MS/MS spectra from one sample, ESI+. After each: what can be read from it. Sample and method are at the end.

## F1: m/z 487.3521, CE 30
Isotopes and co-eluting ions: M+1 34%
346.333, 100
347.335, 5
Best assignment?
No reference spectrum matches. Ranked ion formulas (unconfirmed): C29H47N2O4+ (61% of fragment height). Mass differences fit C2H8NO4P to 346.333. tR 3.2 min.

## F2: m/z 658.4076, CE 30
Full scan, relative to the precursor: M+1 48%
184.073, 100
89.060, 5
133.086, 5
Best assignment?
A weak lead: PS O-28:4, C34H60NO9P, [M+H]+. Estimated probability 0.57. tR 3.3 min.
Assigned peaks: 184.073 = C5H15NO4P+

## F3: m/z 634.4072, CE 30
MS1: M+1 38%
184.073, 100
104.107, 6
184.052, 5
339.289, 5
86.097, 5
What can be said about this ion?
A weak lead: PC 24:2;O, C32H60NO9P, [M+H]+. Estimated probability 0.84. tR 3.3 min.
Assigned peaks: 86.097 = C5H12N+; 104.107 = C5H14NO+; 184.073 = C5H15NO4P+; 339.289 = C21H39O3+

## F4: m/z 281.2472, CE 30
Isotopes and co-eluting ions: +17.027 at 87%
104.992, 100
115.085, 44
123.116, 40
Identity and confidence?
Tentative composition C18H33O2+. A better scan would help confirm this. Some main peaks are unassigned, so the spectrum may be mixed. tR 3.3 min.

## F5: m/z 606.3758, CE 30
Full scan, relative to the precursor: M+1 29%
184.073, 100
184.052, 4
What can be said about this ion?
Likely the lipid PC 22:2;O (C30H56NO9P, [M+H]+). Estimated probability 0.71. tR 3.2 min.
Assigned peaks: 184.073 = C5H15NO4P+

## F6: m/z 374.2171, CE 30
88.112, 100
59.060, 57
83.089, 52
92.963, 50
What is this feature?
Tentative composition C18H32NO7+. A better scan would help confirm this. Some main peaks are unassigned, so the spectrum may be mixed. The spectrum may be mixed. tR 3.2 min.

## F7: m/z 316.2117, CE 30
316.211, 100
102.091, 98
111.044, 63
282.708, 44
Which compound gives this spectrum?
Tentative composition C16H30NO5+. Estimated probability 0.64. The spectrum may be mixed. tR 3.2 min.
Assigned peaks: 102.091 = C5H12NO+; 111.044 = C6H7O2+; 316.211 = precursor

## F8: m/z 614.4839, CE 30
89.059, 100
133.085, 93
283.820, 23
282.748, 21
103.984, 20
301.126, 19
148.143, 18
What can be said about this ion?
Tentative composition C31H68NO10+. Estimated probability 0.69. tR 3.2 min.
Assigned peaks: 89.059 = C4H9O2+; 133.085 = C6H13O3+
Structure candidates for C31H64O10 [M+NH4]+, most likely first: CCCCCCCCCCCCCOCCOCCOCCOCCOCCOCCOCCOCCOCCO: 0.16; none of these: 0.84

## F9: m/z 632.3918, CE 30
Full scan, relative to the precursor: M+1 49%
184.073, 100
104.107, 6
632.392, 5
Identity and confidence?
Likely the lipid PS 26:1 (C32H60NO10P, [M+H-H2O]+). Estimated probability 0.72. tR 3.3 min.
Assigned peaks: 104.107 = C5H14NO+; 184.073 = C5H15NO4P+; 632.392 = precursor

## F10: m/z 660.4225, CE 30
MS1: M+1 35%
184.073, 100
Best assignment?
A weak lead: PS 28:1, C34H64NO10P, [M+H-H2O]+. A better scan would help confirm this. Estimated probability 0.66. tR 3.3 min.
Assigned peaks: 184.073 = C5H15NO4P+

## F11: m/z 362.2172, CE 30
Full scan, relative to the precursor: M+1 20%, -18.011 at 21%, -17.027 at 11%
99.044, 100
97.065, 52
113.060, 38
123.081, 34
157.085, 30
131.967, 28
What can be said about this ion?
C17H32NO7+; most likely C17H28O7 as [M+NH4]+. No structure assigned. A better scan would help confirm this. Estimated probability 0.75. tR 3.2 min.
Assigned peaks: 97.065 = C6H9O+; 99.044 = C5H7O2+; 113.060 = C6H9O2+

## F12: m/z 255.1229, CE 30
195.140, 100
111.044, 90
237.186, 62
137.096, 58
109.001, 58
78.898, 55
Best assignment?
Tentative composition C13H19O5+. A better scan would help confirm this. The spectrum may be mixed. tR 3.3 min.

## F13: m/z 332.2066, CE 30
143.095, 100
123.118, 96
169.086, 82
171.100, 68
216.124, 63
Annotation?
Tentative composition C16H30NO6+. A better scan would help confirm this. The spectrum may be mixed. tR 3.2 min.

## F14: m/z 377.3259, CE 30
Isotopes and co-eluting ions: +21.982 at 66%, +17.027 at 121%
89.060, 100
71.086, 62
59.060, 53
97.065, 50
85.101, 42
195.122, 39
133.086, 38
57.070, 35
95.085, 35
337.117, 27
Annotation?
[M+H]+ of C21H44O5; a weak lead is 2-[2-[2-(2-tridecoxyethoxy)ethoxy]ethoxy]ethanol, CCCCCCCCCCCCCOCCOCCOCCOCCO or something close to it. Estimated probability 0.54. tR 3.2 min.
Assigned peaks: 57.070 = C4H9+; 71.086 = C5H11+; 85.101 = C6H13+; 95.085 = C7H11+; 97.065 = C6H9O+; 195.122 = C8H19O5+
Structure candidates for C21H44O5 [M+H]+, most likely first: 2-[2-[2-(2-tridecoxyethoxy)ethoxy]ethoxy]ethanol, CCCCCCCCCCCCCOCCOCCOCCOCCO: 0.54; none of these: 0.46

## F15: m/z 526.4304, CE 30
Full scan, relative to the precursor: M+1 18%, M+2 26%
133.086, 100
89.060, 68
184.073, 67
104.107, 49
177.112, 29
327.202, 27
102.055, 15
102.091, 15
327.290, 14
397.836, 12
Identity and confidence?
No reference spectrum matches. No formula scored well. Fragments with one fitting formula: 133.086 C6H13O3+, 104.107 C5H14NO+, 102.091 C5H12NO+, 102.055 C4H8NO2+, 89.060 C4H9O2+. tR 3.3 min.

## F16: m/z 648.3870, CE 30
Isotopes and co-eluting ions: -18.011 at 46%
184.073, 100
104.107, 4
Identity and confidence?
A weak lead: PC 24:3;O2, C32H58NO10P, [M+H]+. Estimated probability 0.57. tR 3.3 min.
Assigned peaks: 104.107 = C5H14NO+; 184.073 = C5H15NO4P+

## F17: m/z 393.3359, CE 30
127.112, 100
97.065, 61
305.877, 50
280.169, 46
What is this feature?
Tentative composition C25H45O3+. Estimated probability 0.64. The spectrum may be mixed. tR 3.2 min.
Assigned peaks: 97.065 = C6H9O+; 127.112 = C8H15O+

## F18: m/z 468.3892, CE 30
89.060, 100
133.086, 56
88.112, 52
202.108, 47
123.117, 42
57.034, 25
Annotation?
Ion formula C24H54NO7+; adduct and structure open. A better scan would help confirm this. Estimated probability 0.97. The spectrum may be mixed. tR 3.2 min.
Assigned peaks: 57.034 = C3H5O+; 123.117 = C9H15+; 202.108 = C9H16NO4+

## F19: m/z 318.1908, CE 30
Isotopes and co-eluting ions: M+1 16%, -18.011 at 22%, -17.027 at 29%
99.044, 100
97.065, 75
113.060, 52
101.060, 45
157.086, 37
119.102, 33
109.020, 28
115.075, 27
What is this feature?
C15H28NO6+; most likely C15H24O6 as [M+NH4]+. No structure assigned. Estimated probability 0.89. tR 3.3 min.
Assigned peaks: 97.065 = C6H9O+; 99.044 = C5H7O2+; 101.060 = C5H9O2+; 113.060 = C6H9O2+; 115.075 = C6H11O2+; 157.086 = C8H13O3+

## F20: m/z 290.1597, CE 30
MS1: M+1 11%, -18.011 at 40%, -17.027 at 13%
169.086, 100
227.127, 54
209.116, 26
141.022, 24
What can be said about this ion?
Tentative composition C13H24NO6+. Estimated probability 0.72. tR 3.2 min.
Assigned peaks: 169.086 = C9H13O3+; 209.116 = C12H17O3+; 227.127 = C12H19O4+

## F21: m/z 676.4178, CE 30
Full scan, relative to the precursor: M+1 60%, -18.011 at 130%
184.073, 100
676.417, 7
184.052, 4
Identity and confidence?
Tentative composition C34H63NO10P+. A better scan would help confirm this. Estimated probability 0.71. tR 3.3 min.
Assigned peaks: 184.073 = C5H15NO4P+; 676.417 = precursor

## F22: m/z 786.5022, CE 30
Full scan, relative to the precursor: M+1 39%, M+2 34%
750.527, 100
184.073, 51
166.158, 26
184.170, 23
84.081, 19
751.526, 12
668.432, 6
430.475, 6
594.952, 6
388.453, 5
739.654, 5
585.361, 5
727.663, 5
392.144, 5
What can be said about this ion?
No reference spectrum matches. No formula scored well. Fragments with one fitting formula: 166.158 C11H20N+, 84.081 C5H10N+. tR 3.3 min.

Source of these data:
Source: Caenorhabditis elegans
Acquired on: Thermo Orbitrap ID-X Tribrid
Genotype: osm-8(dr170) mutant
Medium: NGM plates with OP50, 51 mM NaCl
Material: whole worms (day 1 adults)
Time: day 1 adult
Method: positive mode lipidomics, C18
Sample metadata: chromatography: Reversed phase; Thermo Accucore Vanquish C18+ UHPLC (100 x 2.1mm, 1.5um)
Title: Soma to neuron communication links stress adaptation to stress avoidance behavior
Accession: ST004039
